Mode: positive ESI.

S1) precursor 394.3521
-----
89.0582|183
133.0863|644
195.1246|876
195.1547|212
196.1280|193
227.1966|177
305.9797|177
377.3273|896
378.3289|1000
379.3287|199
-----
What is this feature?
Ion formula C21H48NO5+; adduct and structure open. This scan alone may not settle the call. Some main peaks are unassigned, so the spectrum may be mixed. It comes off at 7.2 min.

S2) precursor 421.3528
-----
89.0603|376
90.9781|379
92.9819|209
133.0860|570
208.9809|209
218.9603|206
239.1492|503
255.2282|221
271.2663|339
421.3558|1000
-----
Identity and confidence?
Ion C23H49O6+, likely [M+H]+ of C23H48O6; structure open. Some main peaks are unassigned, so the spectrum may be mixed. It comes off at 7.3 min.

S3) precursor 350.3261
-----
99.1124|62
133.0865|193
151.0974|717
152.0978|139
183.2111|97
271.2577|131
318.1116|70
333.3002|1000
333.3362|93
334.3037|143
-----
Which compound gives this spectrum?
Best ion formula, uncertain: C19H44NO4+. This scan alone may not settle the call. It comes off at 7.3 min.
Peak formulas, by exact mass: 151.0974 C6H15O4+; 183.2111 C13H27+; 333.3002 C19H41O4+
Possible structures for C19H40O4 [M+NH4]+ (probability): 28% 2-[2-(2-tridecoxyethoxy)ethoxy]ethanol, CCCCCCCCCCCCCOCCOCCOCCO; 4% 2-[2-(2-tridecan-2-yloxyethoxy)ethoxy]ethanol, CCCCCCCCCCCC(C)OCCOCCOCCO; 68% not listed

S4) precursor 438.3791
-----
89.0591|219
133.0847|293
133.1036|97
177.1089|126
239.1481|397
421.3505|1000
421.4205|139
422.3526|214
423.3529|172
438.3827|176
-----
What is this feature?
Best ion formula, uncertain: C23H52NO6+. Another ion of the same compound would help confirm this. It comes off at 7.3 min.
Peak formulas, by exact mass: 239.1481 C10H23O6+; 421.3505 C23H49O6+; 438.3827 C23H52NO6+ (precursor)

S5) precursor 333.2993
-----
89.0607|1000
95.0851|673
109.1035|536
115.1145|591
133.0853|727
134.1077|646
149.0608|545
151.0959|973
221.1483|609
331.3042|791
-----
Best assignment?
Ion formula C19H41O4+; adduct and structure open. This scan alone may not settle the call. Some main peaks are unassigned, so the spectrum may be mixed. It comes off at 7.3 min.

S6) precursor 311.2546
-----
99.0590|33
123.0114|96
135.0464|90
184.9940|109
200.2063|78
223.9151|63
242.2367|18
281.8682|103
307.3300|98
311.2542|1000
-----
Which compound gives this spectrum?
Ion formula C17H36NaO3+; adduct and structure open. Another ion of the same compound would help confirm this. It comes off at 7.3 min.

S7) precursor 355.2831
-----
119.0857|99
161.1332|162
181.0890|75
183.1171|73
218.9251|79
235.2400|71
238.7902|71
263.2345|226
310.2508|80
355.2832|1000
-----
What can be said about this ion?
Best ion formula, uncertain: C21H39O4+. It comes off at 7.3 min.

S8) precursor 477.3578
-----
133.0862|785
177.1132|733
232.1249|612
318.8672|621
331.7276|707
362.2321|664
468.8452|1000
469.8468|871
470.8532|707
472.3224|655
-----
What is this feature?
Best ion formula, uncertain: C29H49O5+. This scan alone may not settle the call. Some main peaks are unassigned, so the spectrum may be mixed. It comes off at 7.4 min.

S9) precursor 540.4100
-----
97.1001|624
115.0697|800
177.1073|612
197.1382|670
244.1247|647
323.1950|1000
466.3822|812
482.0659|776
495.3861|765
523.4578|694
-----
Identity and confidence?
Precursor loses CH3NO to 495.3861. Fragments with one fitting formula: 97.1001 C7H13+. No confident formula. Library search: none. It comes off at 7.4 min.

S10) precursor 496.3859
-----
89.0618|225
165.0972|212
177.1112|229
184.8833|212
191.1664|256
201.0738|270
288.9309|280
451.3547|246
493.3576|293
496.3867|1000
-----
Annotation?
Best ion formula, uncertain: C25H54NO8+. This spectrum alone may not be enough to confirm it. It comes off at 7.4 min.

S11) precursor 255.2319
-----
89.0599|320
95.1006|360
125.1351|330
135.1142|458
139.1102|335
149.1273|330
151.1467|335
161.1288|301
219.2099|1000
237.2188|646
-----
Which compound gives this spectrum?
Ion formula C16H31O2+; adduct and structure open. Some main peaks are unassigned, so the spectrum may be mixed. It comes off at 7.4 min.

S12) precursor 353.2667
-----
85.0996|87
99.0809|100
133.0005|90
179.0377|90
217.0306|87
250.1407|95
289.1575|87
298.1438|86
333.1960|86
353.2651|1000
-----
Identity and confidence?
Ion formula C19H38NaO4+; adduct and structure open. Another ion of the same compound would help confirm this. It comes off at 7.5 min.

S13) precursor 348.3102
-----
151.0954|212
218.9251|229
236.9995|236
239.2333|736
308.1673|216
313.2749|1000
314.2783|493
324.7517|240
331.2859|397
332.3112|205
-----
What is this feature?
Tentatively the lipid MG 16:0 (C19H38O4, [M+NH4]+). Some main peaks are unassigned, so the spectrum may be mixed. It comes off at 7.5 min.

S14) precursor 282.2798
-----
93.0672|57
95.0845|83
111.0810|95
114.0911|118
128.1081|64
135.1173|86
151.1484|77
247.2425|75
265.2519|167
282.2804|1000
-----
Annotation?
Ion formula C18H36NO+; adduct and structure open. It comes off at 7.5 min.
Peak formulas, by exact mass: 95.0845 C7H11+; 111.0810 C7H11O+; 114.0911 C6H12NO+; 128.1081 C7H14NO+; 135.1173 C10H15+; 151.1484 C11H19+; 247.2425 C18H31+; 265.2519 C18H33O+; 282.2804 C18H36NO+ (precursor)

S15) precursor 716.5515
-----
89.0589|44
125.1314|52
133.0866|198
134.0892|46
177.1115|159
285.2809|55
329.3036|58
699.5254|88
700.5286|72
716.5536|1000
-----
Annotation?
Ion C36H78NO12+, likely [M+NH4]+ of C36H74O12; structure open. It comes off at 7.5 min.
Peak formulas, by exact mass: 89.0589 C4H9O2+; 125.1314 C9H17+; 133.0866 C6H13O3+; 177.1115 C8H17O4+; 285.2809 C18H37O2+; 329.3036 C20H41O3+; 699.5254 C36H75O12+; 716.5536 C36H78NO12+ (precursor)
Possible structures for C36H74O12 [M+NH4]+ (probability): 43% CCCCCCCCCCCCCCOCCOCCOCCOCCOCCOCCOCCOCCOCCOCCOCCO; 57% not listed

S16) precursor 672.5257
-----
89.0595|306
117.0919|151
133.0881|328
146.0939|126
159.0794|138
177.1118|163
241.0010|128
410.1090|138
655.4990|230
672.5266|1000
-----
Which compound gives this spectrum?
Best ion formula, uncertain: C34H74NO11+. It comes off at 7.5 min.

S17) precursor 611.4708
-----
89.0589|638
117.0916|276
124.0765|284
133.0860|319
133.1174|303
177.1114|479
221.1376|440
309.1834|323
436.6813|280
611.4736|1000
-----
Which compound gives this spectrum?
Best ion formula, uncertain: C32H67O10+. This scan alone may not settle the call. Some main peaks are unassigned, so the spectrum may be mixed. It comes off at 7.5 min.

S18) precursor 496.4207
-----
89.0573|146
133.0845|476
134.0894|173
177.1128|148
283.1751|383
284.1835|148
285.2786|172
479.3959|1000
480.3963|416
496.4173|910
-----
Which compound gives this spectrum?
Tentatively 3,6,9,12,15,18-Hexaoxadotriacontan-1-ol, CCCCCCCCCCCCCCOCCOCCOCCOCCOCCOCCO or a related isomer (C26H54O7, [M+NH4]+). Class: Organooxygen compounds. It comes off at 7.6 min.
Peak formulas, by exact mass: 283.1751 C12H27O7+; 479.3959 C26H55O7+; 496.4173 C26H58NO7+ (precursor)
Possible structures for C26H54O7 [M+NH4]+ (probability): 61% 3,6,9,12,15,18-Hexaoxadotriacontan-1-ol, CCCCCCCCCCCCCCOCCOCCOCCOCCOCCOCCO; 39% not listed

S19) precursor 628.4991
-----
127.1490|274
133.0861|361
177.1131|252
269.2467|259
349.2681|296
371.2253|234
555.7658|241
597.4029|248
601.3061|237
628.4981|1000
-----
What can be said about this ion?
Best ion formula, uncertain: C32H70NO10+. This scan alone may not settle the call. It comes off at 7.6 min.

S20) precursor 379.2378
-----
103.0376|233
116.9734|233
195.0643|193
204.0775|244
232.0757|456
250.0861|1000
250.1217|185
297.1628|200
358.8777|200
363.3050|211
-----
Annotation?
[M+NH4]+ of C24H27NO2; best candidate, uncertain: Octocrylene, CCCCC(CC)COC(=O)C(C#N)=C(c1ccccc1)c1ccccc1. Some main peaks are unassigned, so the spectrum may be mixed. It comes off at 7.6 min.

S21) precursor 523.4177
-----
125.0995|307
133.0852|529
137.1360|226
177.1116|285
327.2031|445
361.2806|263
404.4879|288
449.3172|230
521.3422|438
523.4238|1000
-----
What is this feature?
Ion formula C28H59O8+; adduct and structure open. This scan alone may not settle the call. Some main peaks are unassigned, so the spectrum may be mixed. It comes off at 7.6 min.

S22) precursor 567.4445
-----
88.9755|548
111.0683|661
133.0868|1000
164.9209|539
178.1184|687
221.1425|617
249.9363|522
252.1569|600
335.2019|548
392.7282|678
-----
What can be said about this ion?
Best ion formula, uncertain: C30H63O9+. This scan alone may not settle the call. Some main peaks are unassigned, so the spectrum may be mixed. It comes off at 7.6 min.

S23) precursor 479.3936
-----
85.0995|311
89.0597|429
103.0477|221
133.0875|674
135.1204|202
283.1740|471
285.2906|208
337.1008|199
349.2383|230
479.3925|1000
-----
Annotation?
Best ion formula, uncertain: C26H55O7+. Some main peaks are unassigned, so the spectrum may be mixed. It comes off at 7.6 min.

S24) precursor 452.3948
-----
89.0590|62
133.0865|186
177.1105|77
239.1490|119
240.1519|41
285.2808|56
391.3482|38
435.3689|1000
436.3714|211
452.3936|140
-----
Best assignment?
Tentatively CCCCCCCCCCCCCCOCCOCCOCCOCCOCCO or a related isomer (C24H50O6, [M+NH4]+). Class: Organooxygen compounds. It comes off at 7.6 min.
Peak formulas, by exact mass: 239.1490 C10H23O6+; 435.3689 C24H51O6+; 452.3936 C24H54NO6+ (precursor)
Possible structures for C24H50O6 [M+NH4]+ (probability): 65% CCCCCCCCCCCCCCOCCOCCOCCOCCOCCO; 35% not listed

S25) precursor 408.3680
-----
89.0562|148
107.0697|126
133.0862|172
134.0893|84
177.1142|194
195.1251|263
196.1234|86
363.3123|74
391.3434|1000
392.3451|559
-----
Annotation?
Ion C22H50NO5+, likely [M+NH4]+ of C22H46O5; structure open. This scan alone may not settle the call. It comes off at 7.6 min.
Peak formulas, by exact mass: 107.0697 C4H11O3+; 363.3123 C20H43O5+; 391.3434 C22H47O5+
Possible structures for C22H46O5 [M+NH4]+ (probability): 24% 2-[2-[2-(2-tetradecoxyethoxy)ethoxy]ethoxy]ethanol, CCCCCCCCCCCCCCOCCOCCOCCOCCO; 76% not listed

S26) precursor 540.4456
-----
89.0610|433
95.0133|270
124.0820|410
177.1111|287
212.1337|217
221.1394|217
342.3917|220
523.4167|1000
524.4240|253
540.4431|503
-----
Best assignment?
Best ion formula, uncertain: C28H62NO8+. This scan alone may not settle the call. It comes off at 7.6 min.

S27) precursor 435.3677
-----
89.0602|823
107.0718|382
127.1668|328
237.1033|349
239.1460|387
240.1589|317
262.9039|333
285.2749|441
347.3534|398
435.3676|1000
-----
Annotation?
Ion formula C24H51O6+; adduct and structure open. This scan alone may not settle the call. Some main peaks are unassigned, so the spectrum may be mixed. It comes off at 7.6 min.

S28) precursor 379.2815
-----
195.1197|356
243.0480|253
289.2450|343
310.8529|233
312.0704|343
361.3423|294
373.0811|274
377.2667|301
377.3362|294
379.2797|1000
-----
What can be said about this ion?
Best ion formula, uncertain: C21H40NaO4+. Another ion of the same compound would help confirm this. Some main peaks are unassigned, so the spectrum may be mixed. It comes off at 7.6 min.

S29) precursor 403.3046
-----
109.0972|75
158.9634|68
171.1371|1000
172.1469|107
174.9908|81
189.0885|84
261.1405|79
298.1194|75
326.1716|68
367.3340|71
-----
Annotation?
Tentatively Triethylene glycol bis(2-ethylhexanoate), CCCCC(CC)C(=O)OCCOCCOCCOC(=O)C(CC)CCCC or a related isomer (C22H42O6, [M+H]+). This scan alone may not settle the call. It comes off at 7.7 min.
Peak formulas, by exact mass: 171.1371 C10H19O2+
Possible structures for C22H42O6 [M+H]+ (probability): 45% Triethylene glycol bis(2-ethylhexanoate), CCCCC(CC)C(=O)OCCOCCOCCOC(=O)C(CC)CCCC; 4% CCCCC(CC)C(=O)OC(C)OCCOC(C)OC(=O)C(CC)CCCC; 3% CCCC(CCC)C(=O)OCCOCCOCCOC(=O)C(CCC)CCC (in silico); 48% not listed

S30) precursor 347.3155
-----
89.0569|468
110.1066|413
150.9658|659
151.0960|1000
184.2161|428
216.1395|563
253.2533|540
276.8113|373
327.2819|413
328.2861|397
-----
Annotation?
Ion formula C20H43O4+; adduct and structure open. This scan alone may not settle the call. Some main peaks are unassigned, so the spectrum may be mixed. It comes off at 7.7 min.

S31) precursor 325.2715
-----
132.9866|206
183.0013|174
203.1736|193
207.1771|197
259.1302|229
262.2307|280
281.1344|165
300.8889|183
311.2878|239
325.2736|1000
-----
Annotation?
Best ion formula, uncertain: C20H37O3+. This scan alone may not settle the call. Some main peaks are unassigned, so the spectrum may be mixed. It comes off at 7.7 min.

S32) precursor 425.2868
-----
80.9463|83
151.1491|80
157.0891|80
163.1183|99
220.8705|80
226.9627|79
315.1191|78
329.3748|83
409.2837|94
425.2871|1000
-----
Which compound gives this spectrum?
Best ion formula, uncertain: C22H42NaO6+. Another ion of the same compound would help confirm this. It comes off at 7.7 min.

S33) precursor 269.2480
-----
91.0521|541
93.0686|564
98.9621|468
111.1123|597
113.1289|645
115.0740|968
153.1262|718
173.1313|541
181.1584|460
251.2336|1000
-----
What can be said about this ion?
Best ion formula, uncertain: C17H33O2+. Some main peaks are unassigned, so the spectrum may be mixed. It comes off at 7.7 min.

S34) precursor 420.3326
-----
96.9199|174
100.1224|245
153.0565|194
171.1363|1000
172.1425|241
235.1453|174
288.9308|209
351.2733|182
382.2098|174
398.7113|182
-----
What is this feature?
[M+NH4]+ of C22H42O6; best candidate, uncertain: Triethylene glycol bis(2-ethylhexanoate), CCCCC(CC)C(=O)OCCOCCOCCOC(=O)C(CC)CCCC. Some main peaks are unassigned, so the spectrum may be mixed. It comes off at 7.7 min.

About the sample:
Source: Homo sapiens
MS platform: maXis
Clinical group: healthy
Treatment: personal products before study
Material: skin swab, Face
Time: week 0.5
Method: C18 positive ESI, maXis Q-TOF
Project: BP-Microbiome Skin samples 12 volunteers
